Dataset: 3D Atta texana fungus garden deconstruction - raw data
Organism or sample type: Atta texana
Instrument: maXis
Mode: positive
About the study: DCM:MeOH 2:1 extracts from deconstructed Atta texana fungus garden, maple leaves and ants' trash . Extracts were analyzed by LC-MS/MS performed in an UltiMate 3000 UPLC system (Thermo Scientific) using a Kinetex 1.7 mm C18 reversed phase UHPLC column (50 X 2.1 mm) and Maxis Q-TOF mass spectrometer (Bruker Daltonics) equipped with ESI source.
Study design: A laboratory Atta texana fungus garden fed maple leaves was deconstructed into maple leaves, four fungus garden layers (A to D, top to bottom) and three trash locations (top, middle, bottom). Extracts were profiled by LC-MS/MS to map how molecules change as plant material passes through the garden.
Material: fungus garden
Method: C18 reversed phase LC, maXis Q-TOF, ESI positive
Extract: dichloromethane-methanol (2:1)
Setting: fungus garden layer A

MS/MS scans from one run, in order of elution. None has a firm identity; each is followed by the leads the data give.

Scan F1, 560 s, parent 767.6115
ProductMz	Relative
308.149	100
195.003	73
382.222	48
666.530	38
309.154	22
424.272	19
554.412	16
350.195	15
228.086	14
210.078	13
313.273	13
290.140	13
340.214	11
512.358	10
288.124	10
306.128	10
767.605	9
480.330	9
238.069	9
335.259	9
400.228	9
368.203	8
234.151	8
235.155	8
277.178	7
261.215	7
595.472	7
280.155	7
No confident formula. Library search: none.

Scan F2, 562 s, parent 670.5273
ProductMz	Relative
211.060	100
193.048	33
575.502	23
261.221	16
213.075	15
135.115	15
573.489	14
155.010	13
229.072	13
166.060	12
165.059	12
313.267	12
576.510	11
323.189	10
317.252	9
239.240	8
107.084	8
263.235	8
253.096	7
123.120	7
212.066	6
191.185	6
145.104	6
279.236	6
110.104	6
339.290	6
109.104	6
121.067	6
Likely formula C38H68O8 ([M+NH4]+, ion C38H72NO8+). A better scan would help confirm this.
Fragment ions: 576.510 C37H68O4+•; 575.502 C37H67O4+ (loss of CH5NO4); 573.489 C37H65O4+ (loss of CH7NO4); 339.290 C21H39O3+; 261.221 C18H29O+; 229.072 C10H13O6+; 213.075 C10H13O5+; 211.060 C10H11O5+
Ranked candidates for C38H68O8 [M+NH4]+: 0.15 CCCCCCCCCCCCC(O)C1CCC(C(O)CCCC2OC(C)(C)OC2CCCCCC(O)CC2=CC(C)OC2=O)O1; 0.09 CCCCCCCCCCCCC(O)C1CCC(C(O)CCC2CC(CCCCCC(O)CC3=CC(C)OC3=O)OC(C)(C)O2)O1; 0.07 CCCCCCCCCCCCC1OC(C)(C)OC1CCC(O)C1CCC(CC(O)CCCCCC(O)CC2=CC(C)OC2=O)O1; 0.04 CCCCCCCCCCCCC(O)C1CCC(C(O)CCC(O)C2CCC(CCCCCCC(O)CC3=CC(C)OC3=O)O2)O1; 0.65 other

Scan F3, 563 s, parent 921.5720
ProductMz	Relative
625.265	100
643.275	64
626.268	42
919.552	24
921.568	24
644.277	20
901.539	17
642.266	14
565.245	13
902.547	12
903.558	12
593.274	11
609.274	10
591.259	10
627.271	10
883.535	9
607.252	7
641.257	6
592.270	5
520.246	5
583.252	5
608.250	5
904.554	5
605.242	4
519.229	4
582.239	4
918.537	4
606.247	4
Tentative composition C55H77N4O8+. This ion alone may not settle the call.
Fragment ions: 921.568 precursor; 903.558 C55H75N4O7+ (loss of H2O); 643.275 C35H39N4O8+; 642.266 C35H38N4O8+•; 625.265 C35H37N4O7+; 609.274 C37H39NO7+•; 607.252 C35H35N4O6+; 606.247 C37H36NO7+; 593.274 C35H37N4O5+; 592.270 C37H38NO6+; 591.259 C35H35N4O5+; 565.245 C33H33N4O5+; 519.229 C33H31N2O4+

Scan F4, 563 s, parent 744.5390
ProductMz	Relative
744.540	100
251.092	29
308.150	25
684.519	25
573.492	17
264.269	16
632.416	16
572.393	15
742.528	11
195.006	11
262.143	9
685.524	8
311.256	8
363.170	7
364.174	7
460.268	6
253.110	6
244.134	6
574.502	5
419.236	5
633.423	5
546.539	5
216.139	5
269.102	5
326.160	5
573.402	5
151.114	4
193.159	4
Neutral losses: C2H4O2 to 684.519. Ranked ion formulas (unconfirmed): C44H74NO8+ (score 0.69, explains 88%). The first would be C44H73NO8 as [M+H]+. Assuming C44H74NO8+: main product ions: 684.519 C42H70NO6+, 632.416 C36H58NO8+, 574.502 C33H68NO6+, 572.393 C34H54NO6+, 460.268 C26H38NO6+, 364.174 C19H26NO6+, 326.160 C16H24NO6+, 311.256 C19H35O3+, 308.150 C16H22NO5+, 269.102 C13H17O6+, 264.269 C18H34N+, 262.143 C15H20NO3+, 251.092 C13H15O5+, 244.134 C15H18NO2+, 216.139 C14H18NO+, 193.159 C13H21O+. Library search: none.

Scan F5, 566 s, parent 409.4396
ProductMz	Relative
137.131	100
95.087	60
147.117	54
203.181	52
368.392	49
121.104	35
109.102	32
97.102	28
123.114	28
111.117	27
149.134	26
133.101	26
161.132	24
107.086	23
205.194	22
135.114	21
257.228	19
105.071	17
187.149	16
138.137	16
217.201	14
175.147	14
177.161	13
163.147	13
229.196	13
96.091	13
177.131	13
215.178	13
Fragments with one fitting formula: 161.132 C12H17+, 147.117 C11H15+, 133.101 C10H13+, 111.117 C8H15+, 97.102 C7H13+. No confident formula. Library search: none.

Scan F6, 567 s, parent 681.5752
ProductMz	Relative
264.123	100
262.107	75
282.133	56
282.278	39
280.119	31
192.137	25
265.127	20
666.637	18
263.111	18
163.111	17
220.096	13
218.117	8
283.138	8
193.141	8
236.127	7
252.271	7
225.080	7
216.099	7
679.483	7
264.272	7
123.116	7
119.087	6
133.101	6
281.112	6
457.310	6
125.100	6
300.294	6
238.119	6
Fragments with one fitting formula: 133.101 C10H13+, 123.116 C9H15+. No confident formula. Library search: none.

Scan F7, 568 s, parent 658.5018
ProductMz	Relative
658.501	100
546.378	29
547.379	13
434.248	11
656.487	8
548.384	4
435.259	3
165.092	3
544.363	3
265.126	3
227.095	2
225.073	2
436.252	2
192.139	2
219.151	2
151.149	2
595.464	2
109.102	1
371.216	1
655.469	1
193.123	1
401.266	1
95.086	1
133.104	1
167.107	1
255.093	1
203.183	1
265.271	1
Fragments with one fitting formula: 165.092 C10H13O2+, 151.149 C11H19+. No confident formula. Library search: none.

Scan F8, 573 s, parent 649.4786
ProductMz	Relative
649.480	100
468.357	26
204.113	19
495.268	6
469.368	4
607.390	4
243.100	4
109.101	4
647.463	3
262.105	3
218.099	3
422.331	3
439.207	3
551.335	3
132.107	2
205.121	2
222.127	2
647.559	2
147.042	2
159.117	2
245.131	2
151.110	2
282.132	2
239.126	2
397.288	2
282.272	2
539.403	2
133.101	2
Fragments with one fitting formula: 159.117 C12H15+, 133.101 C10H13+, 109.101 C8H13+. No confident formula. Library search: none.

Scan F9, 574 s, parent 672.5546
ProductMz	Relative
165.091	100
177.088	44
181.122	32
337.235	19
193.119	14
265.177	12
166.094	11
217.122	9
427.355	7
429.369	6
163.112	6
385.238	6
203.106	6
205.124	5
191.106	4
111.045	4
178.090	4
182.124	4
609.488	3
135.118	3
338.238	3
Tentative composition C42H74NO5+. A better scan would help confirm this.
Fragment ions: 427.355 C29H47O2+; 217.122 C14H17O2+; 203.106 C13H15O2+; 181.122 C11H17O2+; 165.091 C10H13O2+; 163.112 C11H15O+

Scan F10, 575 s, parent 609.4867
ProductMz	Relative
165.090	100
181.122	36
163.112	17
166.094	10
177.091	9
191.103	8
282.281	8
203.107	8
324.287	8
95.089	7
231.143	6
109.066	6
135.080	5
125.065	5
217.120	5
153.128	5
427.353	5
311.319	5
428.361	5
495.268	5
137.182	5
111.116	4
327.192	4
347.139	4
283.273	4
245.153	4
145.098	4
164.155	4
Tentative composition C40H65O4+.

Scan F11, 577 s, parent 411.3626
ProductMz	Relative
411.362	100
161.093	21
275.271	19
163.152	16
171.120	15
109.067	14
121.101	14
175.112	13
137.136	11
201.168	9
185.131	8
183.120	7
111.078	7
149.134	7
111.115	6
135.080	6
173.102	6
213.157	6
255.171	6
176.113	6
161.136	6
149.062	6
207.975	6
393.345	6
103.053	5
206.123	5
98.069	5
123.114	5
Tentative composition C29H47O+.

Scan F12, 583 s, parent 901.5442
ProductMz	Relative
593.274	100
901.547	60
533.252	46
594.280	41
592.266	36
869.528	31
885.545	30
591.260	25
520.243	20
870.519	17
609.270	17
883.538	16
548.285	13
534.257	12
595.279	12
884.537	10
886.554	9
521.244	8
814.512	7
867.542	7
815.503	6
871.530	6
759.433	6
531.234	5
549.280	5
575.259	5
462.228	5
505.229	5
Tentative composition C55H73N4O7+. A better scan would help confirm this.
Fragment ions: 901.547 precursor; 883.538 C55H71N4O6+ (loss of H2O); 814.512 C52H68N3O5+ (loss of C3H5NO2); 759.433 C48H59N2O6+; 609.270 C35H37N4O6+; 593.274 C35H37N4O5+; 592.266 C37H38NO6+; 591.260 C35H35N4O5+; 549.280 C40H37O2+; 548.285 C32H40N2O6+•; 520.243 C29H34N3O6+; 462.228 C28H32NO5+

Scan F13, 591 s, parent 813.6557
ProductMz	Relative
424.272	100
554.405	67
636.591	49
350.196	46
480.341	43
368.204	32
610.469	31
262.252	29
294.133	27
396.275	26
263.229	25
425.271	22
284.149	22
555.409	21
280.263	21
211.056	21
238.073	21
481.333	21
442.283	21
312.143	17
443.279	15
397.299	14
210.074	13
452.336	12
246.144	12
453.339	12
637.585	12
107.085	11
Fragments with one fitting formula: 107.085 C8H11+. No confident formula. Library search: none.

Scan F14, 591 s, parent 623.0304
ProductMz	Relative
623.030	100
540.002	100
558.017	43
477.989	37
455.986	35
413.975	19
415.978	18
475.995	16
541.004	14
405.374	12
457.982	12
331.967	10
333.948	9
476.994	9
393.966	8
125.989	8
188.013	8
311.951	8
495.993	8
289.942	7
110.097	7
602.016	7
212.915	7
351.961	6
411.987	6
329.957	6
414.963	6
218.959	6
Fragments with one fitting formula: 110.097 C7H12N+. No confident formula. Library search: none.

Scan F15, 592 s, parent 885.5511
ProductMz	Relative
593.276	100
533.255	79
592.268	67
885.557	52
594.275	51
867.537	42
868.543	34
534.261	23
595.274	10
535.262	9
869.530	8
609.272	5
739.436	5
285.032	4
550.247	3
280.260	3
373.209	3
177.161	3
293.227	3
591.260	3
Tentative composition C55H73N4O6+. A better scan would help confirm this.
Fragment ions: 885.557 precursor; 739.436 C50H59O5+; 609.272 C35H37N4O6+; 595.274 C40H37NO4+•; 593.276 C35H37N4O5+; 592.268 C37H38NO6+; 533.255 C33H33N4O3+

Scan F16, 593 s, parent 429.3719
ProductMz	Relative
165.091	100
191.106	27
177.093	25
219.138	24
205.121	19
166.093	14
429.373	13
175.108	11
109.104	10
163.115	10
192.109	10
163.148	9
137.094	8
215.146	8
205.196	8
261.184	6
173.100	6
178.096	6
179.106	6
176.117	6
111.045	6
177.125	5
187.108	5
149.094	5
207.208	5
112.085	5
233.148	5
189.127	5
Composition C29H49O2+; not identified further. A better scan would help confirm this.
Fragment ions: 429.373 precursor; 261.184 C17H25O2+; 219.138 C14H19O2+; 191.106 C12H15O2+; 189.127 C13H17O+; 179.106 C11H15O2+; 165.091 C10H13O2+; 163.148 C12H19+; 111.045 C6H7O2+

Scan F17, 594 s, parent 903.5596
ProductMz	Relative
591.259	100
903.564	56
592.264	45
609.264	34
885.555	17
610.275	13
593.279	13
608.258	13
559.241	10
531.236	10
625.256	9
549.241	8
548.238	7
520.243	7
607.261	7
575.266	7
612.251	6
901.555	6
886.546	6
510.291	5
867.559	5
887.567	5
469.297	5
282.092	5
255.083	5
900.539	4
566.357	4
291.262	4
Likely formula C55H74N4O7 ([M+H]+, ion C55H75N4O7+).
Fragment ions: 903.564 precursor; 885.555 C55H73N4O6+ (loss of H2O); 593.279 C35H37N4O5+; 591.259 C35H35N4O5+; 575.266 C35H35N4O4+; 566.357 C33H48N3O5+; 549.241 C34H33N2O5+; 548.238 C30H34N3O7+; 520.243 C29H34N3O6+; 510.291 C36H36N3+; 282.092 C20H12NO+

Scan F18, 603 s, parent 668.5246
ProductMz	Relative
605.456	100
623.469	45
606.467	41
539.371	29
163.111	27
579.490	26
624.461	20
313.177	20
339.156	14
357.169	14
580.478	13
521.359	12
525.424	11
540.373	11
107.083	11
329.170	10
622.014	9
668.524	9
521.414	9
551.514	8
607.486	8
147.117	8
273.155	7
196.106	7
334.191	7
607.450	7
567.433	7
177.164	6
Neutral losses: C2H7N to 623.469. Fragments with one fitting formula: 147.117 C11H15+. No confident formula. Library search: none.

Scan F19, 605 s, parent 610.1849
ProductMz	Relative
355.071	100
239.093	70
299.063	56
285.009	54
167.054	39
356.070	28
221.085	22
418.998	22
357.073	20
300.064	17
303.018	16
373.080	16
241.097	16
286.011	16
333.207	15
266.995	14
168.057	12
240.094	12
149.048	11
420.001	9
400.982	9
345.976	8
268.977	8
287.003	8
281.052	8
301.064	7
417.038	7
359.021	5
Likely siloxane background ion. A better scan would help confirm this.
